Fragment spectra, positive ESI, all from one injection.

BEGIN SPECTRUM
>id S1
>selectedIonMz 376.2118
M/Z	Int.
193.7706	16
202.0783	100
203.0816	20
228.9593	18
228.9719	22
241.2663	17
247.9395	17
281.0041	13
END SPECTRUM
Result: Best ion formula, uncertain: C21H30NO5+. This ion alone may not settle the call. Elutes at 265 s. Collision energy 23.

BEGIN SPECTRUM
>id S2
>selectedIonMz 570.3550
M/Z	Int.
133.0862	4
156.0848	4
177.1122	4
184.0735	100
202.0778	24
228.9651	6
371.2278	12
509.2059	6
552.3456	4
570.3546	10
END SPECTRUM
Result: C30H53NO7P+; most likely C30H52NO7P as [M+H]+. No structure assigned. The spectrum may be mixed. Elutes at 265 s. Collision energy 23.
Peaks: 570.3546: C30H53NO7P+ (precursor); 552.3456: C30H51NO6P+ loss of H2O; 184.0735: C5H15NO4P+

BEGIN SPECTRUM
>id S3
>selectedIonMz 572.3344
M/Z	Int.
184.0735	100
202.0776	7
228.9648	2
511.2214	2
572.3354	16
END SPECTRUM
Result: Best ion formula, uncertain: C29H51NO8P+. This scan alone may not settle the call. Elutes at 265 s. Collision energy 23.
Peaks: 572.3354: C29H51NO8P+ (precursor); 184.0735: C5H15NO4P+

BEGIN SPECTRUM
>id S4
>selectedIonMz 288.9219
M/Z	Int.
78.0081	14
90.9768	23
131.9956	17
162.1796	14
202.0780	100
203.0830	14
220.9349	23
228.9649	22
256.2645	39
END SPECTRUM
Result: Likely inorganic or metal-containing ion. Elutes at 266 s. Collision energy 23.

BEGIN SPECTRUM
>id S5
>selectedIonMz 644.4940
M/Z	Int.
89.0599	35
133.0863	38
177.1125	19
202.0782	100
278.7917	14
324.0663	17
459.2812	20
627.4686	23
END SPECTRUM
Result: The ion is C32H70NO11+. Likely class: Organooxygen compounds. Elutes at 266 s. Collision energy 23.
Peaks: 627.4686: C32H67O11+ loss of NH3; 459.2812: C20H43O11+ loss of C12H27N; 177.1125: C8H17O4+; 133.0863: C6H13O3+; 89.0599: C4H9O2+

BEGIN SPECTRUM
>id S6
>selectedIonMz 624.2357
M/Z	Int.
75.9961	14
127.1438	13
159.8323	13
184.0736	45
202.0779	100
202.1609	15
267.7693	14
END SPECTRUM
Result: Formula candidates: C30H37F3N3O6S+ (58% of fragment height). Elutes at 267 s. Collision energy 23.

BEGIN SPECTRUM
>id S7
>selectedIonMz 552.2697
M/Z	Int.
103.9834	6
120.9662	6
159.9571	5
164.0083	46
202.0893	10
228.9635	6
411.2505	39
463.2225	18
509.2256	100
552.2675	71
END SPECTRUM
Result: Best ion formula, uncertain: C26H44NNaO8P+. Elutes at 267 s. Collision energy 23.
Peaks: 552.2675: C26H44NNaO8P+ (precursor); 463.2225: C23H37NaO6P+ loss of C3H7NO2; 164.0083: C2H8NNaO4P+

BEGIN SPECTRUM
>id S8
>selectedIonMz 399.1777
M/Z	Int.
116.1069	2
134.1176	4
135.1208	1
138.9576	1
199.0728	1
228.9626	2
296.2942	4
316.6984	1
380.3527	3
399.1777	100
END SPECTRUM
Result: No confident match or formula. Elutes at 269 s. Collision energy 23.

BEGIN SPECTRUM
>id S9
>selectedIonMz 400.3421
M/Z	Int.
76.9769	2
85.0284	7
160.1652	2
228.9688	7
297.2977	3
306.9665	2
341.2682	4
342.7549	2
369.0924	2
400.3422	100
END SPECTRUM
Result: The ion is C23H46NO4+. Elutes at 269 s. Collision energy 23.

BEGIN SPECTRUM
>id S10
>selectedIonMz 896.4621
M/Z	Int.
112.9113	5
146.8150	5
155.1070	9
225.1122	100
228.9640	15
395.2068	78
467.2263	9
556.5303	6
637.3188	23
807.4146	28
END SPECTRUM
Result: C45H70NO17+; most likely C45H66O17 as [M+NH4]+. No structure assigned. Likely class: Carboxylic acids and derivatives. Elutes at 269 s. Collision energy 23.
Peaks: 807.4146: C42H63O15+ loss of C3H7NO2; 467.2263: C24H35O9+; 395.2068: C21H31O7+; 225.1122: C12H17O4+; 155.1070: C9H15O2+

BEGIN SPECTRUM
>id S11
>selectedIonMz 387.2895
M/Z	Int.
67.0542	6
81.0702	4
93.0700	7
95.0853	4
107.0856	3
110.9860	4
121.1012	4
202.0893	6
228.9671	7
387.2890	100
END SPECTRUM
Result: Best ion formula, uncertain: C25H39O3+. This scan alone may not settle the call. Elutes at 270 s. Collision energy 23.
Possible structures for C25H38O3 [M+H]+ (probability): 0.14 COC1(C2CCC3C4C(=O)C=C5CC(O)CCC5(C)C4CCC32C)CCCC1; 0.05 CCC=CCC=CCC=CCCCCCCCC(=O)C1C(=O)CC(C)CC1=O; 0.81 none of these
Peaks: 387.2890: C25H39O3+ (precursor); 121.1012: C9H13+; 107.0856: C8H11+; 95.0853: C7H11+; 93.0700: C7H9+; 81.0702: C6H9+; 67.0542: C5H7+

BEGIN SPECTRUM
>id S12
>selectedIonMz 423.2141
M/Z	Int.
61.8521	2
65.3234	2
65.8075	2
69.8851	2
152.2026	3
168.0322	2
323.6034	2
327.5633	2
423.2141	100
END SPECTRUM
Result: Best ion formula, uncertain: C24H32NaO5+. This ion alone may not settle the call. Elutes at 270 s. Collision energy 23.

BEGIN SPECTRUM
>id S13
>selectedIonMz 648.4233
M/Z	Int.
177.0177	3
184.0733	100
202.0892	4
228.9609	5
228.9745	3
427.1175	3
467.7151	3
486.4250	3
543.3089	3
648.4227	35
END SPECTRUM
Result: C33H63NO9P+; most likely C33H64NO10P as [M+H-H2O]+. No structure assigned. This scan alone may not settle the call. Elutes at 271 s. Collision energy 23.
Peaks: 648.4227: C33H63NO9P+ (precursor); 184.0733: C5H15NO4P+

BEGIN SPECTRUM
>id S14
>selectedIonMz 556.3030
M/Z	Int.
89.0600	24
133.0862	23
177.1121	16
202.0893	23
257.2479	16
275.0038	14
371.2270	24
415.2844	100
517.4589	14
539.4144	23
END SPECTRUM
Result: Best ion formula, uncertain: C28H47NO8P+. Elutes at 271 s. Collision energy 23.
Peaks: 415.2844: C26H39O4+ loss of C2H8NO4P; 257.2479: C16H33O2+

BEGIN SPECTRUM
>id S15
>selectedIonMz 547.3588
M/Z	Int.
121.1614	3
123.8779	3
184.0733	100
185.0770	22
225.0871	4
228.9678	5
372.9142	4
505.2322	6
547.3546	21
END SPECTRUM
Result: A weak lead: LPC 20:3, C28H52NO7P, [M+H]+. The selected precursor is its M+1 isotope peak. Elutes at 271 s. Collision energy 23.

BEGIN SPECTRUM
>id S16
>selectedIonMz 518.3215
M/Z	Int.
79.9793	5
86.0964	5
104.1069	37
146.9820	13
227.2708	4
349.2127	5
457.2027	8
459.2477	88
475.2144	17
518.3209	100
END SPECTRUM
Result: Likely the lipid LPC 16:0 (C24H50NO7P, [M+Na]+). Elutes at 271 s. Collision energy 23.
Peaks: 518.3209: C24H50NNaO7P+ (precursor); 459.2477: C21H41NaO7P+ loss of C3H9N; 349.2127: C17H34O5P+ loss of C7H16NNaO2; 146.9820: C2H5NaO4P+; 104.1069: C5H14NO+; 86.0964: C5H12N+

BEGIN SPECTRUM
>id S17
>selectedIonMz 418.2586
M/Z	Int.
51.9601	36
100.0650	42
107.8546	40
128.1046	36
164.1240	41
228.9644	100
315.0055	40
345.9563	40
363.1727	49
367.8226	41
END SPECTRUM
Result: Best ion formula, uncertain: C24H36NO5+. This scan alone may not settle the call. Much of the strong signal is not assigned to this ion. Elutes at 272 s. Collision energy 23.

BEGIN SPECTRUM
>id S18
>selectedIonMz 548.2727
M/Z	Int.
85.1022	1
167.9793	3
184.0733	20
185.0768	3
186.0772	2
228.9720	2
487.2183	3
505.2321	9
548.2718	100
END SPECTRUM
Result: The ion is C27H44NNaO7P+. Likely class: Glycerophospholipids. This scan alone may not settle the call. Elutes at 272 s. Collision energy 23.
Peaks: 548.2718: C27H44NNaO7P+ (precursor); 505.2321: C25H39NaO7P+ loss of C2H5N

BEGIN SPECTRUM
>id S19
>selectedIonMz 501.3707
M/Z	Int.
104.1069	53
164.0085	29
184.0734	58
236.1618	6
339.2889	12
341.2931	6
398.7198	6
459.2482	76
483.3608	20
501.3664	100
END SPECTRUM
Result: Losses from the precursor: H2O to 483.3608. Elutes at 272 s. Collision energy 23.

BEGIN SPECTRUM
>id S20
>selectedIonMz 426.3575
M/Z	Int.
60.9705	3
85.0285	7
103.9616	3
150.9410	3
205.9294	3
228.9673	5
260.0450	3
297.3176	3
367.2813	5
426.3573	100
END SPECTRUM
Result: Best ion formula, uncertain: C25H48NO4+. This scan alone may not settle the call. Elutes at 273 s. Collision energy 23.

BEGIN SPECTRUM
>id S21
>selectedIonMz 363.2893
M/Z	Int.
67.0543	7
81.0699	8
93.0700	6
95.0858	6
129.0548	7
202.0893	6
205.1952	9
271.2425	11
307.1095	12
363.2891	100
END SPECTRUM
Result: Best ion formula, uncertain: C23H39O3+. Elutes at 273 s. Collision energy 23.
Peaks: 363.2891: C23H39O3+ (precursor); 271.2425: C20H31+ loss of C3H8O3; 205.1952: C15H25+ loss of C8H14O3; 129.0548: C6H9O3+; 95.0858: C7H11+; 93.0700: C7H9+; 81.0699: C6H9+; 67.0543: C5H7+

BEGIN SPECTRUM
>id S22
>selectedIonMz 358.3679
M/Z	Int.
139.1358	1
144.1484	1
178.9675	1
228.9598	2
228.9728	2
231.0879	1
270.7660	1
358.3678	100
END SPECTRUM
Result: Best ion formula, uncertain: C22H48NO2+. The spectrum may be mixed. Elutes at 275 s. Collision energy 23.

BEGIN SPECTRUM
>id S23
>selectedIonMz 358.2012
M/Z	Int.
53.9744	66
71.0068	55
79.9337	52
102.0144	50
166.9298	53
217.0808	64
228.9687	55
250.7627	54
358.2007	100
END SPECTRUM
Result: Best ion formula, uncertain: C21H28NO4+. This scan alone may not settle the call. Elutes at 275 s. Collision energy 23.

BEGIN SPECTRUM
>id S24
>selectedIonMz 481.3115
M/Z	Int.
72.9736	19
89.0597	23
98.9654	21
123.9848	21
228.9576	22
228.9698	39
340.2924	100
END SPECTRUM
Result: The ion is C23H47NO7P+. The selected precursor is its M+1 isotope peak. Elutes at 275 s. Collision energy 23.

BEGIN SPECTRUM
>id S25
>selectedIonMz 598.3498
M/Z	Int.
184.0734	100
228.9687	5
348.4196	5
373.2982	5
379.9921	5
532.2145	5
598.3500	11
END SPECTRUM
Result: Best ion formula, uncertain: C31H53NO8P+. Elutes at 276 s. Collision energy 23.
Peaks: 598.3500: C31H53NO8P+ (precursor); 184.0734: C5H15NO4P+

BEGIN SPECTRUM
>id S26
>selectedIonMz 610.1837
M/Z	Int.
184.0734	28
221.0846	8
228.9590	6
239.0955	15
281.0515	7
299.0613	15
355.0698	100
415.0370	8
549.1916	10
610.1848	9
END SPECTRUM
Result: Likely siloxane background ion. Elutes at 276 s. Collision energy 23.

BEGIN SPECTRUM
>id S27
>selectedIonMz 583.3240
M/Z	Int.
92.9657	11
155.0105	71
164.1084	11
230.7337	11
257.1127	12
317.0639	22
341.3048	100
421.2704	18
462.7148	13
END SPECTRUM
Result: Likely the lipid LPI 18:0 (C27H53O12P, [M+H-H2O]+). Elutes at 277 s. Collision energy 23.
Peaks: 421.2704: C21H42O6P+ loss of C6H10O5; 341.3048: C21H41O3+; 317.0639: C9H18O10P+; 155.0105: C3H8O5P+

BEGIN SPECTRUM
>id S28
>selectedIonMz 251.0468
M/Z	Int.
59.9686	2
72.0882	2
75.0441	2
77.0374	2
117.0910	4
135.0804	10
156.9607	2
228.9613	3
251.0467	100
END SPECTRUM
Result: No annotation. Elutes at 277 s. Collision energy 23.

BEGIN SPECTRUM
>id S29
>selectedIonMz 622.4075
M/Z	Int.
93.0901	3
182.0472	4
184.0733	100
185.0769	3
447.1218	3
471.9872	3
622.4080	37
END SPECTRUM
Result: Likely the lipid PC 23:1;O (C31H60NO9P, [M+H]+). Elutes at 277 s. Collision energy 23.
Peaks: 622.4080: C31H61NO9P+ (precursor); 184.0733: C5H15NO4P+

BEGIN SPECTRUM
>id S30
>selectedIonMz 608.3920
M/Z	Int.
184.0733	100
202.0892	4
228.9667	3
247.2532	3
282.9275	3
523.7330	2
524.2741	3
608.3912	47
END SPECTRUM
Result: Best ion formula, uncertain: C30H59NO9P+. This scan alone may not settle the call. Elutes at 279 s. Collision energy 23.
Peaks: 608.3912: C30H59NO9P+ (precursor); 184.0733: C5H15NO4P+

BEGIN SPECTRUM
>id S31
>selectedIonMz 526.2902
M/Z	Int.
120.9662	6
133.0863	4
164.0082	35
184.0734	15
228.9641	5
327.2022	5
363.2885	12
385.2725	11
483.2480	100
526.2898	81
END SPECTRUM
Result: Best ion formula, uncertain: C25H46NNaO7P+. Likely class: Glycerophospholipids. Elutes at 279 s. Collision energy 23.
Peaks: 526.2898: C25H46NNaO7P+ (precursor); 483.2480: C23H41NaO7P+ loss of C2H5N; 363.2885: C23H39O3+ loss of C2H7NNaO4P; 164.0082: C2H8NNaO4P+

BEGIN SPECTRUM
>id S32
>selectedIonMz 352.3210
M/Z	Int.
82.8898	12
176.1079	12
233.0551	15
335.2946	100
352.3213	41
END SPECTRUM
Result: Best ion formula, uncertain: C22H42NO2+. Elutes at 280 s. Collision energy 23.
Peaks: 352.3213: C22H42NO2+ (precursor); 335.2946: C22H39O2+ loss of NH3

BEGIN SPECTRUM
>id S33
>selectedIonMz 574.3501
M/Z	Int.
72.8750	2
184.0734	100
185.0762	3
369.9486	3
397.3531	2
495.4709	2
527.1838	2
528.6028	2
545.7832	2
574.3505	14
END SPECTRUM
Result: Best ion formula, uncertain: C29H53NO8P+. Elutes at 281 s. Collision energy 23.
Peaks: 574.3505: C29H53NO8P+ (precursor); 184.0734: C5H15NO4P+

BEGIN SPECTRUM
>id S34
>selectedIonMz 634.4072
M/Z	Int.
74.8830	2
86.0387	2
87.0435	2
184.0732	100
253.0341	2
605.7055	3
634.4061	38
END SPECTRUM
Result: C32H61NO9P+; most likely C32H62NO10P as [M+H-H2O]+. No structure assigned. Likely class: Glycerophospholipids. Elutes at 282 s. Collision energy 23.
Peaks: 634.4061: C32H61NO9P+ (precursor); 184.0732: C5H15NO4P+

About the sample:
Source: Homo sapiens
Mass spectrometer: Thermo Orbitrap Exploris 240
Run details: treatment: mock infection; material: cultured fibroblast cells; time: 24 hours post infection; strain: HFF-hTERT fibroblasts; infection status: Uninfected; sample source: Primary human fibroblast cells (HFF)
Title: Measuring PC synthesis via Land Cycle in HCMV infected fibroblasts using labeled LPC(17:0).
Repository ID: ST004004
